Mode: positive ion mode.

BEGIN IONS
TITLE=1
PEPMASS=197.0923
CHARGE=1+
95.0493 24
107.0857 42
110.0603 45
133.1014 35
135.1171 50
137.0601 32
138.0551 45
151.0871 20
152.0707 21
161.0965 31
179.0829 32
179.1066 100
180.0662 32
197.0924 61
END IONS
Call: Best ion formula, uncertain: C9H13N2O3+. tR 1.1 min.
Peak assignments: 197.0924 C9H13N2O3+ precursor; 180.0662 C9H10NO3+ (loss of NH3); 152.0707 C8H10NO2+ (loss of CH3NO); 151.0871 C8H11N2O+ (loss of CH2O2); 138.0551 C7H8NO2+ (loss of C2H5NO); 137.0601 C8H9O2+ (loss of CH4N2O); 110.0603 C6H8NO+ (loss of C3H5NO2); 107.0857 C8H11+ (loss of CH2N2O3); 95.0493 C6H7O+

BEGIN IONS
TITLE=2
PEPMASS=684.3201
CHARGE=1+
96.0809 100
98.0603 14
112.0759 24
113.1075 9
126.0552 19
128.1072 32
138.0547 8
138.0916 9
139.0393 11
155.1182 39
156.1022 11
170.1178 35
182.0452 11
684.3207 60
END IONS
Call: By mass alone: 170.1178 C9H16NO2+, 156.1022 C8H14NO2+, 155.1182 C8H15N2O+, 139.0393 C7H7O3+, 138.0916 C8H12NO+, 128.1072 C7H14NO+, 126.0552 C6H8NO2+, 113.1075 C6H13N2+, 112.0759 C6H10NO+, 98.0603 C5H8NO+, 96.0809 C6H10N+. tR 2.2 min.

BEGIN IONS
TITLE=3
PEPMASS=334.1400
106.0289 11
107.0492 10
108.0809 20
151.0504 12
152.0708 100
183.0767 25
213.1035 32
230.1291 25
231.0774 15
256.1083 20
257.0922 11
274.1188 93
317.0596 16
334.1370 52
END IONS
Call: Mass differences fit C2H4O2 to 274.1188. By mass alone: 152.0708 C8H10NO2+, 108.0809 C7H10N+, 107.0492 C7H7O+. tR 3.9 min.

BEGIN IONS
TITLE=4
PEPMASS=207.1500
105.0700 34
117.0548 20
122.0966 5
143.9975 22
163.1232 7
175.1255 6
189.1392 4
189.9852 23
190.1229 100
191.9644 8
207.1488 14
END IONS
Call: Ion C12H19N2O+, likely [M+H]+ of C12H18N2O; structure open. tR 3.5 min.
Ranked candidates for C12H18N2O [M+H]+: 4-amino-N-(2-phenylethyl)butanamide, NCCCC(=O)NCCc1ccccc1, p=0.21; not listed, p=0.79
Peak assignments: 207.1488 C12H19N2O+ precursor; 190.1229 C12H16NO+ (loss of NH3); 189.1392 C12H17N2+ (loss of H2O); 163.1232 C10H15N2+ (loss of C2H4O); 122.0966 C8H12N+ (loss of C4H7NO); 105.0700 C8H9+

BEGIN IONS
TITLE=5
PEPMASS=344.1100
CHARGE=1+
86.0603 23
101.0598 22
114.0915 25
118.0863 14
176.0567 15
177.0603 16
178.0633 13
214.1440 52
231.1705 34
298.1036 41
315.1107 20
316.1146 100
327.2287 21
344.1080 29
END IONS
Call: Best ion formula, uncertain: C16H19NNaO6+. This ion alone may not settle the call. tR 3.1 min.

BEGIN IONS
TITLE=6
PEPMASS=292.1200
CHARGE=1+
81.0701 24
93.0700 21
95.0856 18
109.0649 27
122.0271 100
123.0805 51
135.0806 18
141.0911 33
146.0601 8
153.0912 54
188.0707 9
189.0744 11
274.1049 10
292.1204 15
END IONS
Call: Best ion formula, uncertain: C12H22NO5S+. tR 2.7 min.
Peak assignments: 292.1204 C12H22NO5S+ precursor; 188.0707 C11H10NO2+; 153.0912 C9H13O2+; 146.0601 C9H8NO+; 141.0911 C8H13O2+; 135.0806 C9H11O+; 123.0805 C8H11O+; 122.0271 C3H8NO2S+; 109.0649 C7H9O+; 95.0856 C7H11+; 93.0700 C7H9+; 81.0701 C6H9+

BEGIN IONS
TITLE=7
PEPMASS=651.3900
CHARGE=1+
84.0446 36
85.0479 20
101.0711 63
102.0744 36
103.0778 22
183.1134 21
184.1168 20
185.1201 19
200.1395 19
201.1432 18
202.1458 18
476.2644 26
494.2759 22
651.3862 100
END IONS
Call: By mass alone: 101.0711 C4H9N2O+, 84.0446 C4H6NO+. tR 2.7 min.

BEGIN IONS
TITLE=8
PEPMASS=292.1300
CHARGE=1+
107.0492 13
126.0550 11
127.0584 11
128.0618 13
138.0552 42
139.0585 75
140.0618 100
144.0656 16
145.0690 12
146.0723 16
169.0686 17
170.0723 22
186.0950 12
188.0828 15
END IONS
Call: Ranked ion formulas (unconfirmed): C14H18N3O4+, score 0.25. Mass differences fit C6H10O4 to 146.0723. By mass alone: 144.0656 C6H10NO3+, 138.0552 C7H8NO2+, 126.0550 C6H8NO2+, 107.0492 C7H7O+. tR 2.5 min.

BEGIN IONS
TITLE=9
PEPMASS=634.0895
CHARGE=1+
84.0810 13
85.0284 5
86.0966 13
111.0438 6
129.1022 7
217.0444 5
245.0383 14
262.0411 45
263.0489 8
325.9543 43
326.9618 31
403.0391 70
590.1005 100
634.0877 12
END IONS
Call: Mass differences fit CO2 to 590.1005. By mass alone: 129.1022 C6H13N2O+, 86.0966 C5H12N+, 84.0810 C5H10N+. tR 3.4 min.

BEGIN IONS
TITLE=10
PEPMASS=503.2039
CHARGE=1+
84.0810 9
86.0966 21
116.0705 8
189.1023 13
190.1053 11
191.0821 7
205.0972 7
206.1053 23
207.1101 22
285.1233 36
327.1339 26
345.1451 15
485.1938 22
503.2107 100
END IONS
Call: Ranked ion formulas (unconfirmed): C25H31N2O9+, score 0.44. Mass differences fit H2O to 485.1938. By mass alone: 116.0705 C5H10NO2+, 86.0966 C5H12N+, 84.0810 C5H10N+. tR 4.2 min.

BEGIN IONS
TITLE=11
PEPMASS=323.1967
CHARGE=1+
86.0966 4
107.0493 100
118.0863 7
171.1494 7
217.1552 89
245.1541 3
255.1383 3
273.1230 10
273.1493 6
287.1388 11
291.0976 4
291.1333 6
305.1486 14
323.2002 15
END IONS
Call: Ion C17H27N2O4+, likely [M+H]+ of C17H26N2O4; structure open. tR 3.6 min.
Ranked candidates for C17H26N2O4 [M+H]+: CCN(CC)C1C2OCC(O2)C(NCc2ccccc2O)C1O, p=0.20; not listed, p=0.80
Peak assignments: 323.2002 C17H27N2O4+ precursor; 217.1552 C10H21N2O3+; 171.1494 C9H19N2O+; 118.0863 C5H12NO2+; 107.0493 C7H7O+

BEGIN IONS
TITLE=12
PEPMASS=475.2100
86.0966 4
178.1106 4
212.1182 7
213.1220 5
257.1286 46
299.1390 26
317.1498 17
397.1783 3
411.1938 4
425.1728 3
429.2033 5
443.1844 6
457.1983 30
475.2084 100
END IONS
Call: Best ion formula, uncertain: C25H27N6O4+. tR 4.1 min.
Peak assignments: 475.2084 C25H27N6O4+ precursor; 457.1983 C25H25N6O3+ (loss of H2O); 443.1844 C24H23N6O3+ (loss of CH4O); 429.2033 C24H25N6O2+ (loss of CH2O2); 425.1728 C24H21N6O2+ (loss of CH6O2); 411.1938 C24H23N6O+ (loss of CH2O2 + H2O); 397.1783 C23H21N6O+ (loss of C2H6O3); 317.1498 C17H21N2O4+; 299.1390 C17H19N2O3+; 257.1286 C15H17N2O2+; 213.1220 C8H15N5O2+•; 212.1182 C13H14N3+; 86.0966 C5H12N+

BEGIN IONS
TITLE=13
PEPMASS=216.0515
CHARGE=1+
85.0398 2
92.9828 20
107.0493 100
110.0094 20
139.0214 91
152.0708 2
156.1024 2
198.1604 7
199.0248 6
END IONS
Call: Ion C9H14NOS2+, likely [M+H]+ of C9H13NOS2; structure open. tR 3.7 min.
Peak assignments: 199.0248 C9H11OS2+ (loss of NH3); 139.0214 C7H7OS+ (loss of C2H7NS); 110.0094 C2H8NS2+; 107.0493 C7H7O+; 92.9828 C2H5S2+

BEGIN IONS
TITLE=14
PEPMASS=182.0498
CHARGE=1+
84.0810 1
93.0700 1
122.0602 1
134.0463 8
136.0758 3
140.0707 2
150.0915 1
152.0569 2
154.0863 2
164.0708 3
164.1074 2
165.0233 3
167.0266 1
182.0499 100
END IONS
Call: Ion C6H8N5S+, likely [M+H]+ of C6H7N5S; structure open. tR 2.3 min.

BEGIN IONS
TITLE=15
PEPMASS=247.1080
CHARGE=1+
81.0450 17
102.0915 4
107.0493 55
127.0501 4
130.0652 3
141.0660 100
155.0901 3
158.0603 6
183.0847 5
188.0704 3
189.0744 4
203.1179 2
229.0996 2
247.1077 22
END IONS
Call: Composition C13H15N2O3+; not identified further. This scan alone may not settle the call. tR 2.6 min.
Peak assignments: 247.1077 C13H15N2O3+ precursor; 158.0603 C10H8NO+ (loss of C3H7NO2); 141.0660 C6H9N2O2+; 107.0493 C7H7O+; 81.0450 C4H5N2+

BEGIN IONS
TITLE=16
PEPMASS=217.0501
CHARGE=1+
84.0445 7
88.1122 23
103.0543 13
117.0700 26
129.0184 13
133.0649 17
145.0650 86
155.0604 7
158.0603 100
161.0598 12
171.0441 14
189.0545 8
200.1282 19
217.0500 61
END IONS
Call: Best ion formula, uncertain: C12H9O4+. tR 3.1 min.
Peak assignments: 217.0500 C12H9O4+ precursor; 189.0545 C11H9O3+ (loss of CO); 171.0441 C11H7O2+ (loss of CH2O2); 161.0598 C10H9O2+ (loss of C2O2); 145.0650 C10H9O+ (loss of C2O3); 133.0649 C9H9O+ (loss of C3O3); 129.0184 C5H5O4+ (loss of C7H4); 117.0700 C9H9+ (loss of C3O4); 103.0543 C8H7+

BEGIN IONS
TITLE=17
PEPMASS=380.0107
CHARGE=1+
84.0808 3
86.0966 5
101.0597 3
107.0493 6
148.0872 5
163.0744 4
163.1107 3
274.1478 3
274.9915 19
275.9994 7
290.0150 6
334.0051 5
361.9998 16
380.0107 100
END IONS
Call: Ranked ion formulas (unconfirmed): C15H11ClN3O5S+, score 0.26. Mass differences fit H2O to 361.9998, CH2O2 to 334.0051. By mass alone: 148.0872 C8H10N3+, 107.0493 C7H7O+, 101.0597 C5H9O2+, 86.0966 C5H12N+, 84.0808 C5H10N+. tR 3.4 min.

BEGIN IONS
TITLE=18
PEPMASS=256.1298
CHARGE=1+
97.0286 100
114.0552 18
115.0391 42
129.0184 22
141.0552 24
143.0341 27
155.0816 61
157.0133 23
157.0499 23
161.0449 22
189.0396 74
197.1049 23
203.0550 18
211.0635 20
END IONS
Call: Best ion formula, uncertain: C11H18N3O4+. This ion alone may not settle the call. tR 0.9 min.
Peak assignments: 197.1049 C10H15NO3+•; 157.0499 C7H9O4+ (loss of C4H9N3); 155.0816 C7H11N2O2+; 143.0341 C6H7O4+; 141.0552 C7H9O3+; 129.0184 C5H5O4+; 115.0391 C5H7O3+; 114.0552 C5H8NO2+; 97.0286 C5H5O2+

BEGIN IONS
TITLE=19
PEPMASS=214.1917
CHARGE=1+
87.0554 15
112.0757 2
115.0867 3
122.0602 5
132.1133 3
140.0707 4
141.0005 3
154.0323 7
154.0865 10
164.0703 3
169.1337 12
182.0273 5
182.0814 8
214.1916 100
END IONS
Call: Mass differences fit C2H7N to 169.1337. By mass alone: 169.1337 C9H17N2O+, 132.1133 C5H14N3O+, 115.0867 C5H11N2O+, 112.0757 C6H10NO+, 87.0554 C3H7N2O+. tR 4.0 min.

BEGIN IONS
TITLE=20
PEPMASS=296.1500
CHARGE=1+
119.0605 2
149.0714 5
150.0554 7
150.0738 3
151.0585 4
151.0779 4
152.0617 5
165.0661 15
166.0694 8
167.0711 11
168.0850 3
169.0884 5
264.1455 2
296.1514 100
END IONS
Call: By mass alone: 167.0711 C9H11O3+, 119.0605 C7H7N2+. tR 4.3 min.

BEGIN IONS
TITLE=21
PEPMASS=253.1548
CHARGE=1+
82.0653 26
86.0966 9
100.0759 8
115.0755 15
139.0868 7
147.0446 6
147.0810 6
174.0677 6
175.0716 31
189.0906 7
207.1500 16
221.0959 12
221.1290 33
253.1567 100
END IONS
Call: Mass differences fit CH4O to 221.1290, CH2O2 to 207.1500. By mass alone: 139.0868 C7H11N2O+, 115.0755 C6H11O2+, 100.0759 C5H10NO+, 86.0966 C5H12N+, 82.0653 C5H8N+. tR 3.5 min.

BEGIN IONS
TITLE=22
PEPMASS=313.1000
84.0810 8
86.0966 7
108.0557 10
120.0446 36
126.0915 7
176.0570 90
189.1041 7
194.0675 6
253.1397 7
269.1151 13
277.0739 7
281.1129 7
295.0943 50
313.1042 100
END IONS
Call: By mass alone: 126.0915 C7H12NO+, 108.0557 C5H6N3+, 86.0966 C5H12N+, 84.0810 C5H10N+. tR 3.5 min.

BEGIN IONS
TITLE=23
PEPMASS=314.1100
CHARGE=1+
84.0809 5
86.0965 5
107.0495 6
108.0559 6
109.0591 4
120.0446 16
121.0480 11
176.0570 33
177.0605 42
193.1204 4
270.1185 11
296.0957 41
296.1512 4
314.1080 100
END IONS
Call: By mass alone: 108.0559 C5H6N3+, 107.0495 C7H7O+, 86.0965 C5H12N+, 84.0809 C5H10N+. tR 3.5 min.

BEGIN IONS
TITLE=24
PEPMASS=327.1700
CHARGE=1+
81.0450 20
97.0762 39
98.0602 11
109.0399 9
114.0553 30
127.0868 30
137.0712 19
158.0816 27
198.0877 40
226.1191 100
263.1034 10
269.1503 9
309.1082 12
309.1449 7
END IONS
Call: By mass alone: 158.0816 C7H12NO3+, 137.0712 C7H9N2O+, 127.0868 C6H11N2O+, 114.0553 C5H8NO2+, 109.0399 C5H5N2O+, 98.0602 C5H8NO+, 97.0762 C5H9N2+, 81.0450 C4H5N2+. tR 1.2 min.

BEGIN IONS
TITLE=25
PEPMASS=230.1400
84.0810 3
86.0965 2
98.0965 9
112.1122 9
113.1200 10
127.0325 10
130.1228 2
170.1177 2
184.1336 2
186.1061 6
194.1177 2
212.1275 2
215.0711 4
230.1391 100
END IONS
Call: Best ion formula, uncertain: C11H20NO4+. The call may need more than this one scan. tR 0.9 min.
Peak assignments: 230.1391 C11H20NO4+ precursor; 212.1275 C11H18NO3+ (loss of H2O); 194.1177 C11H16NO2+ (loss of 2 H2O); 184.1336 C10H18NO2+ (loss of CH2O2); 170.1177 C9H16NO2+ (loss of C2H4O2); 130.1228 C7H16NO+; 112.1122 C7H14N+; 98.0965 C6H12N+; 86.0965 C5H12N+; 84.0810 C5H10N+

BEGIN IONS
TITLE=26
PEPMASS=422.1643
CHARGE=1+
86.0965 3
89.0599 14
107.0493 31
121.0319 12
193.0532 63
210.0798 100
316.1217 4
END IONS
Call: Ranked ion formulas (unconfirmed): C21H28NO6S+, score 0.41. By mass alone: 107.0493 C7H7O+, 89.0599 C4H9O2+. tR 4.1 min.

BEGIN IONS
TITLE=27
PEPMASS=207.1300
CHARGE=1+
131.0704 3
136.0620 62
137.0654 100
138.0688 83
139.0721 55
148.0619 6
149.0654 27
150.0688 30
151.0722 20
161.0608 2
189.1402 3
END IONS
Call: Unassigned. tR 3.9 min.

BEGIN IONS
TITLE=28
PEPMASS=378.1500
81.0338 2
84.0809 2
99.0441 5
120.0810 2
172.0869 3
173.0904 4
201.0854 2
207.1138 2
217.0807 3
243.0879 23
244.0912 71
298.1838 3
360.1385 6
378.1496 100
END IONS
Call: Composition C17H21N4O6+; not identified further. What was isolated is the M+1 isotope of that ion. tR 3.7 min.

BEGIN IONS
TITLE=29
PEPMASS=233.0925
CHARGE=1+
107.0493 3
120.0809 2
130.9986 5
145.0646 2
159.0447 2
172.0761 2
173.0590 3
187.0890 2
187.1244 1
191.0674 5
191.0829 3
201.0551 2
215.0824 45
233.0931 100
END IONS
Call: Ion C12H13N2O3+, likely [M+H]+ of C12H12N2O3; structure open. This scan alone may not settle the call. tR 3.3 min.
Peak assignments: 233.0931 C12H13N2O3+ precursor; 215.0824 C12H11N2O2+ (loss of H2O); 173.0590 C11H9O2+ (loss of CH4N2O); 172.0761 C11H10NO+ (loss of CH3NO2); 145.0646 C10H9O+ (loss of C2H4N2O2); 107.0493 C7H7O+

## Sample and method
Source given for the study: environmental samples
Acquired on: Q Exactive
Extract: solid-phase extraction (PPL)
Setting: coral reef, Moorea
Material: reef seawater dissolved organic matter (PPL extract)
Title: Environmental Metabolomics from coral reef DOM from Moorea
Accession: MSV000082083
